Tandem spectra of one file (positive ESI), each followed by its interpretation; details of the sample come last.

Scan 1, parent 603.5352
{57.071, 17} [C4H9+]
{67.055, 30} [C5H7+]
{69.071, 12} [C5H9+]
{71.086, 23} [C5H11+]
{79.055, 12} [C6H7+]
{81.071, 35} [C6H9+]
{83.086, 12} [C6H11+]
{85.102, 12} [C6H13+]
{91.928, 10}
{93.071, 11} [C7H9+]
{95.086, 39} [C7H11+]
{97.102, 10} [C7H13+]
{109.102, 15} [C8H13+]
{603.536, 100} [precursor]
Interpretation: Best ion formula, uncertain: C39H71O4+. RT = 739 s

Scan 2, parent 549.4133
{57.071, 10} [C4H9+]
{61.047, 4}
{71.086, 7} [C5H11+]
{81.071, 5} [C6H9+]
{85.102, 6} [C6H13+]
{88.113, 8}
{95.086, 7} [C7H11+]
{102.128, 21}
{127.112, 7} [C8H15O+]
{155.143, 8} [C10H19O+]
{355.284, 11}
{377.267, 8} [C21H38NaO4+]
{383.316, 5}
{549.414, 100} [precursor]
Interpretation: Composition C31H58NaO6+; not identified further. Likely class: Glycerolipids. RT = 739 s

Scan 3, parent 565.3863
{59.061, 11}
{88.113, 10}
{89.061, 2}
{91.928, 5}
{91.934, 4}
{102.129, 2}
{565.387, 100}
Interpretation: Composition C31H58KO6+; not identified further. This ion alone may not settle the call. RT = 740 s

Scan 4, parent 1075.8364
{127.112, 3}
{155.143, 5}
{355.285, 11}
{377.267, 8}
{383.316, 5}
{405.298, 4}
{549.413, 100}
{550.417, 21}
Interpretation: Composition C62H116NaO12+; not identified further. Much of the strong signal is not assigned to this ion. RT = 741 s

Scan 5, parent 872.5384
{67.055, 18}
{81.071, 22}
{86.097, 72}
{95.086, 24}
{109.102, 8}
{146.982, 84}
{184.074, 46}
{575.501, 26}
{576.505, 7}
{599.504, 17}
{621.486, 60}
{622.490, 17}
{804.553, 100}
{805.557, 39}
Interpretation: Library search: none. No confident formula. Fragments with one fitting formula: 109.102 C8H13+, 95.086 C7H11+, 86.097 C5H12N+, 81.071 C6H9+, 67.055 C5H7+. RT = 742 s

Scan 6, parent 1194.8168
{107.050, 36} [C7H7O+ hydroxybenzyl]
{149.060, 13} [C9H9O2+]
{163.112, 60} [C11H15O+]
{205.123, 12} [C13H17O2+]
{219.175, 100} [C15H23O+ (piece *Cc1cc(C(C)(C)C)c(O)c(C(C)(C)C)c1)]
{563.228, 57}
{619.291, 31}
{675.353, 34} [C40H51O9+]
{731.416, 37} [C44H59O9+]
{732.420, 12}
{785.354, 18} [C45H53O12+]
{841.416, 20} [C49H61O12+]
{897.479, 16} [C53H69O12+]
{1194.820, 41} [precursor]
Interpretation: Likely Antioxidant 1010, CC(C)(C)c1cc(CCC(=O)OCC(COC(=O)CCc2cc(C(C)(C)C)c(O)c(C(C)(C)C)c2)(COC(=O)CCc2cc(C(C)(C)C)c(O)c(C(C)(C)C)c2)COC(=O)CCc2cc(C(C)(C)C)c(O)c(C(C)(C)C)c2)cc(C(C)(C)C)c1O (C73H108O12, [M+NH4]+). RT = 743 s.
Candidates for C73H108O12 [M+NH4]+, with the chance of each: Antioxidant 1010, CC(C)(C)c1cc(CCC(=O)OCC(COC(=O)CCc2cc(C(C)(C)C)c(O)c(C(C)(C)C)c2)(COC(=O)CCc2cc(C(C)(C)C)c(O)c(C(C)(C)C)c2)COC(=O)CCc2cc(C(C)(C)C)c(O)c(C(C)(C)C)c2)cc(C(C)(C)C)c1O, p=83%; not listed, p=17%

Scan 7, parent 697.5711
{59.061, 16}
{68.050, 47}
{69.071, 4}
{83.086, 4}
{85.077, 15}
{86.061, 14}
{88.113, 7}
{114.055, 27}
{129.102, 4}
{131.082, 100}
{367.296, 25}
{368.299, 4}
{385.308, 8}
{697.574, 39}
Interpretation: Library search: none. Ranked ion formulas (unconfirmed): C40H77N2O7+ (score 0.14, explains 100%). Fragments with one fitting formula: 114.055 C5H8NO2+, 88.113 C5H14N+, 86.061 C4H8NO+, 85.077 C4H9N2+, 68.050 C4H6N+, 59.061 C2H7N2+. RT = 745 s

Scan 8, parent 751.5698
{59.061, 16} [C2H7N2+]
{71.074, 8}
{86.097, 48} [C5H12N+]
{88.113, 56} [C5H14N+]
{91.928, 9}
{91.934, 7}
{104.108, 15} [C5H14NO+]
{146.982, 49}
{184.074, 11}
{568.508, 74}
{569.513, 19}
{692.501, 39} [C38H72NNaO6P+]
{693.505, 8}
{751.573, 100} [precursor]
Interpretation: C41H81N2NaO6P+; most likely C41H81N2O6P as [M+Na]+. No structure assigned. Likely class: Sphingolipids. RT = 746 s

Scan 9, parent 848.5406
{67.055, 8} [C5H7+]
{81.071, 13} [C6H9+]
{86.097, 52} [C5H12N+]
{95.086, 12} [C7H11+]
{146.982, 100} [C2H5NaO4P+]
{184.074, 35}
{575.503, 16}
{597.486, 33}
{598.488, 8}
{629.511, 9}
{721.477, 10}
{780.551, 81}
{781.554, 27}
{848.552, 12} [precursor]
Interpretation: Best ion formula, uncertain: C45H80NNaO10P+. This ion alone may not settle the call. RT = 747 s

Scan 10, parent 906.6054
{67.055, 14} [C5H7+]
{71.086, 16} [C5H11+]
{79.055, 13} [C6H7+]
{81.071, 20} [C6H9+]
{85.102, 9} [C6H13+]
{86.097, 11}
{91.931, 8}
{93.071, 14} [C7H9+]
{95.086, 18} [C7H11+]
{107.086, 10} [C8H11+]
{146.982, 8}
{184.073, 29} [C5H15NO4P+]
{629.551, 100} [C41H73O4+]
{630.554, 35}
Interpretation: Best ion formula, uncertain: C47H89NO13P+. RT = 747 s

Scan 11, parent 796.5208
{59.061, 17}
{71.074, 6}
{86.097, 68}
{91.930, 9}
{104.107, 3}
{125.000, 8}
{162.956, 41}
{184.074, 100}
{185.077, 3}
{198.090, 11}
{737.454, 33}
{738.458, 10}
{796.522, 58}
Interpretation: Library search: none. No confident formula. Neutral losses: C3H9N to 737.454. Fragments with one fitting formula: 86.097 C5H12N+, 59.061 C2H7N2+. RT = 748 s

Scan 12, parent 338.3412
{57.071, 17} [C4H9+]
{59.061, 13}
{69.071, 36} [C5H9+]
{71.087, 15} [C5H11+]
{81.071, 15} [C6H9+]
{83.086, 32} [C6H11+]
{95.086, 21} [C7H11+]
{97.102, 31} [C7H13+]
{100.076, 12} [C5H10NO+]
{121.102, 13} [C9H13+]
{135.117, 13} [C10H15+]
{303.305, 14} [C22H39+]
{321.315, 32} [C22H41O+]
{338.342, 100} [precursor]
Interpretation: C22H44NO+; most likely C22H43NO as [M+H]+. No structure assigned. Likely class: Fatty Acyls. RT = 749 s

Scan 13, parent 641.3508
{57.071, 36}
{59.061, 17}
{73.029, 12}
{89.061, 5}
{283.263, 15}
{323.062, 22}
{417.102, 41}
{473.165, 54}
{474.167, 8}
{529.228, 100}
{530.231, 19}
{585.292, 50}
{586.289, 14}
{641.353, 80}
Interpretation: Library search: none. No confident formula. Neutral losses: C4H8 to 585.292. Fragments with one fitting formula: 73.029 C3H5O2+, 59.061 C2H7N2+, 57.071 C4H9+. RT = 749 s

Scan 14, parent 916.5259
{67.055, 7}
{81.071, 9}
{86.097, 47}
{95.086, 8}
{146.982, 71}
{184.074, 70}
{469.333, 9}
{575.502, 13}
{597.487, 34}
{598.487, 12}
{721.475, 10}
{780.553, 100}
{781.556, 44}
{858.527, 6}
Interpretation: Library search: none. No confident formula. Fragments with one fitting formula: 95.086 C7H11+, 86.097 C5H12N+, 81.071 C6H9+, 67.055 C5H7+. RT = 750 s

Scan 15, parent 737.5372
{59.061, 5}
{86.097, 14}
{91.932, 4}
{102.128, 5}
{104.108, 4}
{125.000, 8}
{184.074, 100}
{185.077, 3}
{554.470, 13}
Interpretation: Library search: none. No confident formula. Fragments with one fitting formula: 86.097 C5H12N+, 59.061 C2H7N2+. RT = 750 s

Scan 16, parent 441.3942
{57.071, 19} [C4H9+]
{59.061, 100}
{71.086, 23} [C5H11+]
{85.102, 15} [C6H13+]
{87.045, 3}
{88.113, 12}
{101.060, 20} [C5H9O2+]
{111.045, 15} [C6H7O2+]
{129.055, 20} [C6H9O3+]
{147.065, 14} [C6H11O4+]
Interpretation: C27H53O4+; most likely C27H52O4 as [M+H]+. No structure assigned. RT = 752 s.
Candidates for C27H52O4 [M+H]+, with the chance of each: CCCCCCCCCCCCCOC(=O)CCCCC(=O)OCCCCCCCC (in silico), p=14%; not listed, p=86%

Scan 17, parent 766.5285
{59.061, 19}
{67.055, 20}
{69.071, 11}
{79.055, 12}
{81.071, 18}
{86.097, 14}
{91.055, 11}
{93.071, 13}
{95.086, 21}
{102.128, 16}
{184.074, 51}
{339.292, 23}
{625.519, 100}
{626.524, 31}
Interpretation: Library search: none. No confident formula. Fragments with one fitting formula: 102.128 C6H16N+, 95.086 C7H11+, 93.071 C7H9+, 91.055 C7H7+, 86.097 C5H12N+, 81.071 C6H9+, 79.055 C6H7+, 69.071 C5H9+, 67.055 C5H7+, 59.061 C2H7N2+. RT = 753 s

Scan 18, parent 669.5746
{59.061, 100} [C2H7N2+]
{73.029, 14} [C3H5O2+]
{89.061, 3}
{91.931, 9}
Interpretation: Best ion formula, uncertain: C39H77N2O6+. This ion alone may not settle the call. RT = 754 s

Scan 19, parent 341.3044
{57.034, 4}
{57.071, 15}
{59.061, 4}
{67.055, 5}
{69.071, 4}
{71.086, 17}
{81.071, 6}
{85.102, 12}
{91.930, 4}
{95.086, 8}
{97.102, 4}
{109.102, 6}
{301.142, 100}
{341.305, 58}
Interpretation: Composition C21H41O3+; not identified further. RT = 756 s

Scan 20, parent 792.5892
{60.082, 3}
{86.097, 18} [C5H12N+]
{125.000, 11} [C2H6O4P+]
{184.074, 100} [C5H15NO4P+]
{792.593, 8} [precursor]
Interpretation: Likely the lipid PC O-38:6 (C46H82NO7P, [M+H]+). RT = 757 s

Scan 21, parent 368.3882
{57.071, 5} [C4H9+]
{59.061, 8}
{60.045, 22} [C2H6NO+]
{60.082, 2} [C3H10N+]
{71.086, 3} [C5H11+]
{81.070, 1} [C6H9+]
{88.113, 5} [C5H14N+]
{90.873, 1}
{91.929, 2}
{103.077, 1}
{258.737, 1}
{276.192, 1}
{298.158, 1}
{368.389, 100} [precursor]
Interpretation: C24H50NO+; most likely C24H49NO as [M+H]+. No structure assigned. RT = 758 s.
Candidates for C24H49NO [M+H]+, with the chance of each: N-docosylacetamide, CCCCCCCCCCCCCCCCCCCCCCNC(C)=O, p=50%; not listed, p=50%

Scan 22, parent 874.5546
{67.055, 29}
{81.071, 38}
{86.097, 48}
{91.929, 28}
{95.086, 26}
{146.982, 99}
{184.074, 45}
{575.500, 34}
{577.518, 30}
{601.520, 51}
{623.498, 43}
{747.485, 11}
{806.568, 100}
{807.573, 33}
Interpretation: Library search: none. No confident formula. Fragments with one fitting formula: 95.086 C7H11+, 86.097 C5H12N+, 81.071 C6H9+, 67.055 C5H7+. RT = 761 s

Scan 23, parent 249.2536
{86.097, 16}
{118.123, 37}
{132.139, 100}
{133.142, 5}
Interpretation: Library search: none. No confident formula. Fragments with one fitting formula: 132.139 C7H18NO+, 118.123 C6H16NO+. RT = 763 s

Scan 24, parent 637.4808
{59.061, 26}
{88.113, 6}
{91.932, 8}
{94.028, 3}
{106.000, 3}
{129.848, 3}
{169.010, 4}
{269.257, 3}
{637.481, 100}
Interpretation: Composition C39H66NaO5+; not identified further. This ion alone may not settle the call. RT = 766 s

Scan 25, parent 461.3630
{57.071, 50} [C4H9+]
{59.061, 100}
{71.086, 68} [C5H11+]
{85.102, 80} [C6H13+]
{91.928, 11}
{91.934, 5}
{99.118, 11} [C7H15+]
{149.024, 75} [C8H5O3+]
{167.034, 3}
Interpretation: Composition C29H49O4+; not identified further. Likely class: Benzene and substituted derivatives. RT = 767 s

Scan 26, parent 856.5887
{67.055, 3}
{86.097, 31} [C5H12N+]
{91.932, 4}
{125.000, 10}
{146.982, 17} [C2H5NaO4P+]
{184.074, 100}
{185.077, 6}
{673.515, 7}
{797.511, 5} [C45H75NaO8P+]
{856.581, 17} [precursor]
Interpretation: Best ion formula, uncertain: C48H84NNaO8P+. A better scan would help confirm this. RT = 767 s

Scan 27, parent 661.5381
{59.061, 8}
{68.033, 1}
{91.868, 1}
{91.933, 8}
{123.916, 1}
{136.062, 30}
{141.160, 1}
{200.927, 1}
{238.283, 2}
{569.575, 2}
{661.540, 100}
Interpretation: Best ion formula, uncertain: C39H74NaO6+. A better scan would help confirm this. RT = 770 s

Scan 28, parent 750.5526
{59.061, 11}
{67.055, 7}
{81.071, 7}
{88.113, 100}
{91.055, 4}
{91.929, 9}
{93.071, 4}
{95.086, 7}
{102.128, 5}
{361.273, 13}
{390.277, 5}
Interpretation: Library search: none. Ranked ion formulas (unconfirmed): C43H76NO9+ (score 0.38, explains 84%). Fragments with one fitting formula: 102.128 C6H16N+, 95.086 C7H11+, 88.113 C5H14N+, 81.071 C6H9+, 67.055 C5H7+, 59.061 C2H7N2+. RT = 770 s

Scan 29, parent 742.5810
{59.061, 6}
{86.097, 15} [C5H12N+]
{91.931, 9}
{102.128, 8} [C6H16N+]
{125.000, 9} [C2H6O4P+]
{184.074, 100} [C5H15NO4P+]
{601.522, 6} [C39H69O4+]
{742.580, 12} [precursor]
Interpretation: Likely the lipid PC O-34:3 (C42H80NO7P, [M+H]+). RT = 770 s

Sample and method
Organism or sample type: Homo sapiens
MS platform: Q-Exactive
Preparation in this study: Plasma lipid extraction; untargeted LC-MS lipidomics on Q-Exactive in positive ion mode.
Method: positive mode LC-MS, Q-Exactive
Clinical group: early-stage lung cancer
Material: plasma
Dataset: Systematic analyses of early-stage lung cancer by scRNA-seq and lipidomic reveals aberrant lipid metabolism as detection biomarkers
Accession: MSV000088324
